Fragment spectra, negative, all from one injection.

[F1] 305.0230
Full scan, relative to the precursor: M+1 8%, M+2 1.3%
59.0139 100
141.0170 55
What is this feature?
Probably not a sample metabolite as such: salt cluster ion, C8H12O8Na3-. Elutes at 9.1 min. Energy setting: 77.

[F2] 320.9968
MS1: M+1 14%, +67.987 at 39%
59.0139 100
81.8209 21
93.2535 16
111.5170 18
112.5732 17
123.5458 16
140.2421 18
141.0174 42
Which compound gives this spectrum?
Probably not a sample metabolite as such: salt cluster ion, C8H12O8Na2K-. Elutes at 9.1 min. Energy setting: 77.

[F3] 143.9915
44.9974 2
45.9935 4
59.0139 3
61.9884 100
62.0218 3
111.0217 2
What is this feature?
Probably not a sample metabolite as such: salt cluster ion, C2H3NO5Na-. Elutes at 9.0 min. Energy setting: 77.

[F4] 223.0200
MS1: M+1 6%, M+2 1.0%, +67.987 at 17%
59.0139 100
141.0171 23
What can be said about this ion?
Probably not a sample metabolite as such: salt cluster ion, C6H9O6Na2-. Elutes at 9.1 min. Energy setting: 77.

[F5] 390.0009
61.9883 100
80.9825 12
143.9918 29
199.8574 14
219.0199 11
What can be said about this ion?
Probably not a sample metabolite as such: salt cluster ion, C8H12NO11Na4-. This scan alone may not settle the call. Elutes at 9.1 min. Energy setting: 77.

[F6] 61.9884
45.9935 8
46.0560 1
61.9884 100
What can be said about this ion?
Composition NO3-; not identified further. May be an in-source fragment. Elutes at 9.1 min. Energy setting: 77.

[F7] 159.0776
59.0138 8 C2H3O2- loss of C4H8N2O
72.0460 9 C3H6NO- loss of C3H5NO2
79.9494 8
87.0563 16 C3H7N2O- loss of C3H4O2
88.0406 80 C3H6NO2- loss of C3H5NO
98.0618 14 C5H8NO- loss of CH3NO2
99.9260 19
114.9202 11
114.9496 15
115.0881 51 C5H11N2O- loss of CO2
116.9283 35
159.0779 100 C6H11N2O3- precursor
Annotation?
Likely alanyl-L-alanine, CC(N)C(=O)NC(C)C(=O)O or a close isomer (C6H12N2O3, [M-H]-). Elutes at 9.0 min. Energy setting: 77.
Chance of each structure for C6H12N2O3 [M-H]-: alanyl-L-alanine, CC(N)C(=O)NC(C)C(=O)O, p=0.84; 4-amino-2-(aminomethyl)-3-oxopentanoic acid, CC(N)C(=O)C(CN)C(=O)O, p=0.03; not listed, p=0.13

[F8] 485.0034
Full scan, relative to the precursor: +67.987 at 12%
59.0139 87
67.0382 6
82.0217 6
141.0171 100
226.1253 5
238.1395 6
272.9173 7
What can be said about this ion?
Probably not a sample metabolite as such: salt cluster ion, C10H18O14PNa4-. Elutes at 9.1 min. Energy setting: 77.

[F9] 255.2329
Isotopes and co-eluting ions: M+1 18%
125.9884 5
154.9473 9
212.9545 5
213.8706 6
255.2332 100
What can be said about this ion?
Composition C16H31O2-; not identified further. Elutes at 9.1 min. Energy setting: 77.

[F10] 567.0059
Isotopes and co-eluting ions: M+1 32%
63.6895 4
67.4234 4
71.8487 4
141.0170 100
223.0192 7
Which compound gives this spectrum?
Probably not a sample metabolite as such: salt cluster ion, C12H21O16PNa5-. Elutes at 9.0 min. Energy setting: 77.

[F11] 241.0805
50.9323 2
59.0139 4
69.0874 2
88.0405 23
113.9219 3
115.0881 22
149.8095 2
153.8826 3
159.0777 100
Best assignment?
Unknown. Elutes at 9.0 min. Energy setting: 77.

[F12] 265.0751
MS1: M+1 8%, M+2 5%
59.0139 100 C2H3O2-
62.7184 12
81.4481 13
85.0294 13 C4H5O2- loss of C6H12O4S
128.5157 14
134.2064 12
188.6052 12
196.7034 13
What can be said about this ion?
Best ion formula, uncertain: C10H17O6S-. This scan alone may not settle the call. Elutes at 9.1 min. Energy setting: 77.

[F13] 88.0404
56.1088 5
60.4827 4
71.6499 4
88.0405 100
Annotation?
Composition C3H6NO2-; not identified further. This scan alone may not settle the call. Elutes at 9.0 min. Energy setting: 77.

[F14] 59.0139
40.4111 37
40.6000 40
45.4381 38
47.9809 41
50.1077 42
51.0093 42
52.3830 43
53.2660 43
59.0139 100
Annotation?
Composition C2H3O2-; not identified further. This scan alone may not settle the call. Some main peaks are unassigned, so the spectrum may be mixed. Elutes at 9.0 min. Energy setting: 77.

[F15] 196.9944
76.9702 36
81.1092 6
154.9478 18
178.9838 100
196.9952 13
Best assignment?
Reads as inorganic or metal-containing ion. This scan alone may not settle the call. Elutes at 9.1 min. Energy setting: 77.

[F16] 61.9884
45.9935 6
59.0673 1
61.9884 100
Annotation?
Composition NO3-; not identified further. May be an in-source fragment. Elutes at 9.1 min. Energy setting: 77.

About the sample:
Sample origin: Escherichia coli
MS platform: Thermo Orbitrap Exploris 240
Dose: 4x MIC
Time: 2 h
Strain: clinical isolate
Material: bacterial cell pellet
Data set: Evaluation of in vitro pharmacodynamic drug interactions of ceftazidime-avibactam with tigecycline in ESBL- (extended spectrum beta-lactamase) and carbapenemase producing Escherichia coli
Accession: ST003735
